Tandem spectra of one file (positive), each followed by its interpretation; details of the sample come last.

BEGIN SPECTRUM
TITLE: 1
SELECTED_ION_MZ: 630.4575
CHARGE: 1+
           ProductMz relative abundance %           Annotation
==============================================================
              55.055                   23              C4H7+
              57.070                   27              C4H9+
              67.055                   33              C5H7+
              69.070                   25              C5H9+
              71.086                   20             C5H11+
              81.070                   26              C6H9+
              83.086                   48             C6H11+
              85.101                   14             C6H13+
              95.086                   81             C7H11+
              97.101                   50             C7H13+
             107.086                   13             C8H11+
             109.101                   31             C8H13+
             111.081                   25            C7H11O+
             125.096                   53            C8H13O+
             157.086                   16           C8H13O3+
             171.102                   15           C9H15O3+
             175.097                   19           C8H15O4+
             189.112                   28           C9H17O4+
             213.112                   44          C11H17O4+
             227.128                  100          C12H19O4+
             228.131                   11
             231.123                   14          C11H19O5+
             313.274                   36          C19H37O3+
             341.196                   17          C18H29O6+
             367.212                   15
             385.223                   26          C20H33O7+
             425.326                   19          C25H45O5+
             455.337                   19          C26H47O6+
END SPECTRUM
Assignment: Ion formula probably C34H64NO9+. Retention 7.0 min.

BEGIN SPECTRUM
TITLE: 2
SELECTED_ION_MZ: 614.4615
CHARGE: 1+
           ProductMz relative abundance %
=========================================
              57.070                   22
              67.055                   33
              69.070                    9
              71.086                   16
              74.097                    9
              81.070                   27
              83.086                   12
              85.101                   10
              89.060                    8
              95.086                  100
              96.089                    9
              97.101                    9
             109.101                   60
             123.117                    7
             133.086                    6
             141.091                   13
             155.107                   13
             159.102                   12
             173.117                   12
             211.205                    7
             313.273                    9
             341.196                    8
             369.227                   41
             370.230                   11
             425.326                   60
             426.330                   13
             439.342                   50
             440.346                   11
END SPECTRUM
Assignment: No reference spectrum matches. Tentative formulas, best first: C34H64NO8+ (89% of fragment height). By mass alone: 173.117 C9H17O3+, 159.102 C8H15O3+, 155.107 C9H15O2+, 141.091 C8H13O2+, 133.086 C6H13O3+, 123.117 C9H15+, 109.101 C8H13+, 97.101 C7H13+, 95.086 C7H11+, 89.060 C4H9O2+, 85.101 C6H13+, 83.086 C6H11+, 81.070 C6H9+, 74.097 C4H12N+, 71.086 C5H11+, 69.070 C5H9+, 67.055 C5H7+, 57.070 C4H9+. Retention 7.3 min.

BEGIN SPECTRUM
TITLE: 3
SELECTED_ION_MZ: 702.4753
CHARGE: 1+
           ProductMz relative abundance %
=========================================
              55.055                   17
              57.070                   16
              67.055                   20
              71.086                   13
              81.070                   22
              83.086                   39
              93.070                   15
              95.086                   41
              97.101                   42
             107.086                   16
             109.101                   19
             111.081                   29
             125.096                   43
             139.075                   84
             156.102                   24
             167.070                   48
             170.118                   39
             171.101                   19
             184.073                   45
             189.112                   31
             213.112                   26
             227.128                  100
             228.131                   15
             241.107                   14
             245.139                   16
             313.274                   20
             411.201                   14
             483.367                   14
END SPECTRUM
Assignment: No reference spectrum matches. Tentative formulas, best first: C44H64NO6+ (100% of fragment height). By mass alone: 171.101 C9H15O3+, 170.118 C9H16NO2+, 156.102 C8H14NO2+, 125.096 C8H13O+, 111.081 C7H11O+, 109.101 C8H13+, 107.086 C8H11+, 97.101 C7H13+, 95.086 C7H11+, 93.070 C7H9+, 83.086 C6H11+, 81.070 C6H9+, 71.086 C5H11+, 67.055 C5H7+, 57.070 C4H9+, 55.055 C4H7+. Retention 6.9 min.

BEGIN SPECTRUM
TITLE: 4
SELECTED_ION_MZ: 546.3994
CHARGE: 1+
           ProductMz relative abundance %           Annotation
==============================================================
              55.055                    8              C4H7+
              57.070                   48              C4H9+
              67.055                    9              C5H7+
              69.070                    7              C5H9+
              71.086                   22             C5H11+
              81.070                   22              C6H9+
              83.086                   37             C6H11+
              85.101                   13             C6H13+
              95.086                   32             C7H11+
             109.101                   13             C8H13+
             111.080                   21            C7H11O+
             125.096                    7            C8H13O+
             127.112                   26            C8H15O+
             139.076                   10           C8H11O2+
             155.143                   13           C10H19O+
             157.086                   21           C8H13O3+
             159.065                    7           C7H11O4+
             175.097                   28           C8H15O4+
             213.112                  100          C11H17O4+
             214.115                    6
             227.127                    8          C12H19O4+
             297.867                    5
             355.285                   43          C21H39O4+
             356.289                   11
             357.227                   29          C19H33O6+
             385.259                   27          C21H37O6+
             386.262                    7
             511.362                    9 C29H51O7+ (H2O + NH3 lost)
END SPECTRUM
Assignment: Ion formula probably C29H56NO8+. Confidence 0.61. Retention 7.0 min.

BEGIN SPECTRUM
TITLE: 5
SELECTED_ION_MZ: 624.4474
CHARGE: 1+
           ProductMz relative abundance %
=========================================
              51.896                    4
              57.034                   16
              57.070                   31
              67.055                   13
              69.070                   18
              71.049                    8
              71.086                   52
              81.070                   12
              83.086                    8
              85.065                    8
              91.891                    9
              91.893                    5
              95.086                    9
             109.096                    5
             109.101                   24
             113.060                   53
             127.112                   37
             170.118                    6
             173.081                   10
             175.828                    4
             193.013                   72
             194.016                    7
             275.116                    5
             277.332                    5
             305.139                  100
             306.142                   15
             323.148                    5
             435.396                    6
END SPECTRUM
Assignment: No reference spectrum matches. No formula scored well. By mass alone: 173.081 C8H13O4+, 170.118 C9H16NO2+, 127.112 C8H15O+, 113.060 C6H9O2+, 109.101 C8H13+, 95.086 C7H11+, 85.065 C5H9O+, 83.086 C6H11+, 81.070 C6H9+, 71.086 C5H11+, 71.049 C4H7O+, 69.070 C5H9+, 67.055 C5H7+, 57.070 C4H9+, 57.034 C3H5O+. Retention 7.1 min.

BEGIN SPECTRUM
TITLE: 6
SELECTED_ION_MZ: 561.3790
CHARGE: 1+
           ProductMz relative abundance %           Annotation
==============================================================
              57.034                   45             C3H5O+
              57.070                   54              C4H9+
              67.055                   23              C5H7+
              69.070                    9              C5H9+
              71.049                    7             C4H7O+
              71.086                   48             C5H11+
              81.070                   12              C6H9+
              83.086                   12             C6H11+
              95.086                   11             C7H11+
              97.101                   16             C7H13+
             109.101                   54             C8H13+
             125.096                   19            C8H13O+
             127.112                   72            C8H15O+
             128.115                    8
             171.102                    7           C9H15O3+
             189.112                   14           C9H17O4+
             193.013                  100            C9H5O5+
             194.017                    7
             227.128                   44          C12H19O4+
             228.131                    8
             249.110                   10
             305.139                   85          C17H21O5+
             306.141                   19
             355.283                   13          C21H39O4+
             356.288                    9
             371.244                   13          C20H35O6+
             399.275                    8          C22H39O6+
             400.278                    6
END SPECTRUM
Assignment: Ion formula probably C33H53O7+. Confidence 0.54. Retention 7.1 min.

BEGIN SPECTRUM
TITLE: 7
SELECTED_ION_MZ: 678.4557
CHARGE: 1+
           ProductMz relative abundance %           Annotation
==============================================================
              55.055                    7              C4H7+
              57.070                   11              C4H9+
              67.055                    6              C5H7+
              71.086                    5             C5H11+
              81.070                    6              C6H9+
              83.086                   23             C6H11+
              95.086                   10             C7H11+
              97.101                   14             C7H13+
             107.086                    7             C8H11+
             111.081                    8            C7H11O+
             125.096                   14            C8H13O+
             138.091                    5           C8H12NO+
             139.075                   19           C8H11O2+
             156.102                   10          C8H14NO2+
             170.118                   10          C9H16NO2+
             184.073                    8        C10H11NNaO+
             196.094                  100        C8H15NNaO3+
             197.098                   10
             210.110                   82        C9H17NNaO3+
             211.114                    8
             213.112                    6          C11H17O4+
             224.126                    5       C10H19NNaO3+
             227.128                    7          C12H19O4+
             422.214                   10       C20H33NNaO7+
             439.204                    6
             490.351                    5       C27H49NNaO5+
             495.266                    5
             678.456                   12          precursor
END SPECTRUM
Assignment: Ion C36H65NNaO9+, likely [M+Na]+ of C36H65NO9; structure open. This ion alone may not settle the call. Confidence 0.87. Retention 6.9 min.

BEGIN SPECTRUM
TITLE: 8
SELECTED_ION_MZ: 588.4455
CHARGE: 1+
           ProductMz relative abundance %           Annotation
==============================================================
              57.070                   27              C4H9+
              67.055                    8              C5H7+
              71.086                   19             C5H11+
              81.070                   21              C6H9+
              83.086                   12             C6H11+
              85.101                   12             C6H13+
              95.086                   24             C7H11+
              97.101                   26             C7H13+
             109.101                   16             C8H13+
             125.096                   26            C8H13O+
             127.112                    9            C8H15O+
             153.091                    6           C9H13O2+
             155.143                   15           C10H19O+
             156.139                   14           C9H18NO+
             171.102                   17           C9H15O3+
             184.133                    6         C10H18NO2+
             189.112                   19           C9H17O4+
             227.128                  100          C12H19O4+
             228.131                   16
             351.961                    5
             371.243                   15          C20H35O6+
             383.316                   38          C23H43O4+
             384.318                    6
             399.274                   48          C22H39O6+
             400.277                   13
             427.305                   14          C24H43O6+
             455.336                    7          C26H47O6+
             553.412                    7 C32H57O7+ (H2O + NH3 lost)
END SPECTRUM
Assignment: Ion formula probably C32H62NO8+. Retention 7.3 min.

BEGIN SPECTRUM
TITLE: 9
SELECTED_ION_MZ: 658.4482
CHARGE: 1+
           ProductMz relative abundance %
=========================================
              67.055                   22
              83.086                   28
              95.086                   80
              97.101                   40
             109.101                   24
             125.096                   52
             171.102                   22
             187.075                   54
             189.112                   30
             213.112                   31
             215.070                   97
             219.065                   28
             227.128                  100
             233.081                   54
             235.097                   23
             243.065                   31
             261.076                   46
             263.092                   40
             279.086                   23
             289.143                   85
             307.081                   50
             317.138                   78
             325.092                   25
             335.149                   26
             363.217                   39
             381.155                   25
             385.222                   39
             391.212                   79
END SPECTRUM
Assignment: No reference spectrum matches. No formula scored well. By mass alone: 171.102 C9H15O3+, 125.096 C8H13O+, 109.101 C8H13+, 97.101 C7H13+, 95.086 C7H11+, 83.086 C6H11+, 67.055 C5H7+. Retention 7.2 min.

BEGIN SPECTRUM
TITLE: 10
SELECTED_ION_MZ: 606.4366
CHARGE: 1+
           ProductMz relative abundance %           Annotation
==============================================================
              57.070                   19              C4H9+
              69.070                    7              C5H9+
              71.086                   28             C5H11+
             109.101                   34             C8H13+
             113.132                    4             C8H17+
             127.112                  100            C8H15O+
             128.115                    8
             193.013                   13            C9H5O5+
             305.138                   37          C17H21O5+
             306.142                    4
END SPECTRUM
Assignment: Ion formula probably C35H60NO7+. Confidence 0.64. Retention 7.4 min.
Structure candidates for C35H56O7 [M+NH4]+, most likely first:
  CCC(=O)OC1CC2C(=O)OCC3C(CCC4(C)C(C(C)C5OC5C(CC)C(C)C)CCC34)C2(C)CC1OC(=O)CC: 14%
  CCC(=O)OC1CC2C(=O)COC3C(CCC4(C)C(C(C)C5OC5C(CC)C(C)C)CCC34)C2(C)CC1OC(=O)CC: 7%
  something else: 79%

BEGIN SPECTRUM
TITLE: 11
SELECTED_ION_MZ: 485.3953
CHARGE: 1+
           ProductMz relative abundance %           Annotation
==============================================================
              57.070                   15              C4H9+
              67.055                    7              C5H7+
              69.070                    7              C5H9+
              71.086                   12             C5H11+
              74.097                    6            C4H12N+
              81.070                   14              C6H9+
              83.086                   11             C6H11+
              85.101                    8             C6H13+
              91.891                   10
              91.893                    6
              93.070                   10              C7H9+
              95.086                   19             C7H11+
              97.101                    7             C7H13+
             109.101                   13             C8H13+
             110.097                   35            C7H12N+
             138.091                   31           C8H12NO+
             139.094                    6
             156.102                   38          C8H14NO2+
             212.128                  100         C11H18NO3+
             213.132                   13
             234.245                    5
             297.695                    5
             313.274                   67          C19H37O3+
             314.278                   14
             450.220                    5
             450.357                   35 C27H48NO4+ (H2O + NH3 lost)
             451.362                   16
             477.245                    5
END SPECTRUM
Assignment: Ion formula probably C27H53N2O5+. Confidence 0.60. Retention 7.0 min.
Structure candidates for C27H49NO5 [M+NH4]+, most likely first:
  CCCCCCCCCCCCCC(CC1OC(=O)C1CCCCCC)OC(=O)CNC=O: 12%
  Panclicin E, CCCCCCCCCCCCC1C(=O)OC1CC(CCCCCCC)OC(=O)CNC=O: 5%
  something else: 83%

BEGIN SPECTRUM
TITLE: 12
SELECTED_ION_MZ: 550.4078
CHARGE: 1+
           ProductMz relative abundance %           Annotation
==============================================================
              57.070                    9              C4H9+
              58.905                    4
              62.935                    4
              63.929                    4
              65.914                    4
              68.003                    4
              71.086                    5             C5H11+
              81.070                   10              C6H9+
              92.959                    5
              95.086                    9             C7H11+
              97.101                    5             C7H13+
             109.102                    5             C8H13+
             130.157                    5
             211.094                    7         C9H16NaO4+
             219.955                    5
             238.141                   42       C11H21NNaO3+
             294.168                    6       C14H25NNaO4+
             366.981                    6
             460.542                    8
             501.929                    7
             550.409                  100          precursor
END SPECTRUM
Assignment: Ion formula probably C30H57NNaO6+. Confidence 0.73. Retention 6.9 min.

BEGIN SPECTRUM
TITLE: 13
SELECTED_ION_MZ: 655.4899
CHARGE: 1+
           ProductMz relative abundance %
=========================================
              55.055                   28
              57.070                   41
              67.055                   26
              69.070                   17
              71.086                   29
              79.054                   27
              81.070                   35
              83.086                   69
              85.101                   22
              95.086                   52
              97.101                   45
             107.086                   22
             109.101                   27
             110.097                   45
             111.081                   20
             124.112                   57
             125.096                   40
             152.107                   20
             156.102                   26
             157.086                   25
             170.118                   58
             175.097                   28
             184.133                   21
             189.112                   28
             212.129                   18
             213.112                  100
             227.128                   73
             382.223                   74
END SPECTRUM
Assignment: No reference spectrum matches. Tentative formulas, best first: C36H67N2O8+ (100% of fragment height). By mass alone: 170.118 C9H16NO2+, 157.086 C8H13O3+, 156.102 C8H14NO2+, 152.107 C9H14NO+, 125.096 C8H13O+, 124.112 C8H14N+, 111.081 C7H11O+, 110.097 C7H12N+, 109.101 C8H13+, 107.086 C8H11+, 97.101 C7H13+, 95.086 C7H11+, 85.101 C6H13+, 83.086 C6H11+, 81.070 C6H9+, 79.054 C6H7+, 71.086 C5H11+, 69.070 C5H9+, 67.055 C5H7+, 57.070 C4H9+, 55.055 C4H7+. Retention 7.2 min.

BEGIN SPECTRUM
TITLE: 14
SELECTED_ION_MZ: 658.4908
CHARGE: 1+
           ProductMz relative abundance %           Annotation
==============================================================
              55.055                   20              C4H7+
              57.070                   27              C4H9+
              67.055                   28              C5H7+
              69.070                   12              C5H9+
              71.086                   20             C5H11+
              81.070                   22              C6H9+
              83.086                   47             C6H11+
              85.101                   13             C6H13+
              95.086                   75             C7H11+
              97.101                   40             C7H13+
             107.086                   11             C8H11+
             109.101                   46             C8H13+
             111.080                   19            C7H11O+
             125.096                   49            C8H13O+
             157.086                   19           C8H13O3+
             171.102                   18           C9H15O3+
             175.097                   24           C8H15O4+
             189.112                   31           C9H17O4+
             213.112                   65          C11H17O4+
             215.071                   12          C13H11O3+
             227.128                  100          C12H19O4+
             245.138                   12          C12H21O5+
             289.144                   11          C17H21O4+
             313.274                   12          C19H37O3+
             317.138                   10          C18H21O5+
             367.212                   25
             385.222                   44          C20H33O7+
             453.358                   14          C27H49O5+
END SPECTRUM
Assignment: Ion formula probably C36H68NO9+. Retention 7.3 min.

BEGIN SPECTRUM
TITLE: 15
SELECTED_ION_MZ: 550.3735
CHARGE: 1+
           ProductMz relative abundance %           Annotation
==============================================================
              51.042                    5
              53.961                    5
              54.984                    5
              57.070                   75              C4H9+
              71.086                  100             C5H11+
              77.961                    6
              79.102                    5
              81.070                   12              C6H9+
              85.101                    8             C6H13+
              89.060                   13
              95.085                    8             C7H11+
             109.101                    7             C8H13+
             113.133                    8             C8H17+
             117.091                   15           C6H13O2+
             127.152                    5
             193.013                   94            C9H5O5+
             194.017                    8
             243.085                    7
             305.138                   88          C17H21O5+
             306.142                   15
             403.212                   25
             423.198                    6
             463.773                    6
             533.088                    7
END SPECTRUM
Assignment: Ion formula probably C31H52NO7+. Confidence 0.59. Retention 7.4 min.

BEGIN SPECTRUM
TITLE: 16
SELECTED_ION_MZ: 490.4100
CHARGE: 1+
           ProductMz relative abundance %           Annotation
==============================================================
              55.055                   26              C4H7+
              57.070                   32              C4H9+
              67.055                   23              C5H7+
              69.070                   17              C5H9+
              71.086                   26             C5H11+
              79.054                   15              C6H7+
              81.070                   36              C6H9+
              83.086                   42             C6H11+
              85.101                   18             C6H13+
              95.086                   31             C7H11+
              97.101                   72             C7H13+
             107.086                   24             C8H11+
             109.101                   34             C8H13+
             123.117                    9             C9H15+
             125.096                   68            C8H13O+
             137.133                    5            C10H17+
             143.107                   15           C8H15O2+
             155.107                    8           C9H15O2+
             173.117                    7           C9H17O3+
             199.133                   17          C11H19O3+
             217.144                   70          C11H21O4+
             218.147                    7
             239.237                   19           C16H31O+
             257.248                    6          C16H33O2+
             313.274                  100          C19H37O3+
             314.277                   24
             455.373                   85 C27H51O5+ (H2O + NH3 lost)
             456.376                   28
END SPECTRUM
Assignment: Ion formula probably C27H56NO6+. Retention 6.9 min.

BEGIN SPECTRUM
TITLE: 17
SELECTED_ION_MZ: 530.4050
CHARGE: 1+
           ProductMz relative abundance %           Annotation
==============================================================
              57.070                   74              C4H9+
              67.055                   18              C5H7+
              71.086                   14             C5H11+
              81.070                   33              C6H9+
              83.086                   10             C6H11+
              85.101                    6             C6H13+
              95.086                  100             C7H11+
              96.089                    8
              97.065                    8             C6H9O+
             109.101                   17             C8H13+
             123.117                   41             C9H15+
             125.096                    6            C8H13O+
             127.112                   43            C8H15O+
             155.143                   11           C10H19O+
             201.149                   11          C11H21O3+
             213.112                   18          C11H17O4+
             229.180                    6          C13H25O3+
             231.123                    7          C11H19O5+
             327.253                   59          C19H35O4+
             328.257                   11
             341.233                   37          C19H33O5+
             341.305                   13          C21H41O3+
             342.235                    7
             355.285                   61          C21H39O4+
             356.288                   10
             369.264                   62          C21H37O5+
             370.267                   14
             497.385                    8
END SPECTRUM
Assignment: Ion formula probably C29H56NO7+. Retention 7.2 min.

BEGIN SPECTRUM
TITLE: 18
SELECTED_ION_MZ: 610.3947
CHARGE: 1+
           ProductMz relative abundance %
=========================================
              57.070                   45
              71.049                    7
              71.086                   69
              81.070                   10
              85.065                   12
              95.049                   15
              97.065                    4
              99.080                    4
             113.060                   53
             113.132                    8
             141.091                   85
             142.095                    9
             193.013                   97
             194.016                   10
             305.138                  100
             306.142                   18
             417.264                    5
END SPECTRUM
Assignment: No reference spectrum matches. Tentative formulas, best first: C33H56NO9+ (84% of fragment height). Assuming C33H56NO9+: peaks explained: 417.264 C25H37O5+, 305.138 C17H21O5+, 193.013 C9H5O5+, 141.091 C8H13O2+, 113.132 C8H17+, 113.060 C6H9O2+, 99.080 C6H11O+, 97.065 C6H9O+, 95.049 C6H7O+, 85.065 C5H9O+, 81.070 C6H9+, 71.086 C5H11+, 71.049 C4H7O+, 57.070 C4H9+. Retention 7.2 min.

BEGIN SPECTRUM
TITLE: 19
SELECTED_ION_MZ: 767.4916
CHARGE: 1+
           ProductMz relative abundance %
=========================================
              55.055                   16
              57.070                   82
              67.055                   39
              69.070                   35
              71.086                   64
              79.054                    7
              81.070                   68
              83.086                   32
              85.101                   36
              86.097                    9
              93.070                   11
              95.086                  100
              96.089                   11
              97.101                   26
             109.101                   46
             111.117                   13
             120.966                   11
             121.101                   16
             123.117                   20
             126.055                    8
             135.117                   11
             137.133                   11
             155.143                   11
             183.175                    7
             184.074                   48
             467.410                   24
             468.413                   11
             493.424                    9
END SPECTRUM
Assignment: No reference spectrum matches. No formula scored well. By mass alone: 155.143 C10H19O+, 137.133 C10H17+, 135.117 C10H15+, 126.055 C6H8NO2+, 123.117 C9H15+, 121.101 C9H13+, 111.117 C8H15+, 109.101 C8H13+, 97.101 C7H13+, 95.086 C7H11+, 93.070 C7H9+, 86.097 C5H12N+, 85.101 C6H13+, 83.086 C6H11+, 81.070 C6H9+, 79.054 C6H7+, 71.086 C5H11+, 69.070 C5H9+, 67.055 C5H7+, 57.070 C4H9+, 55.055 C4H7+. Retention 7.0 min.

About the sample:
Organism: Homo sapiens
Mass spectrometer: Q Exactive
Study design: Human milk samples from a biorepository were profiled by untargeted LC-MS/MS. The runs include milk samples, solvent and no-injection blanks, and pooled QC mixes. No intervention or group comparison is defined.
Material: human milk
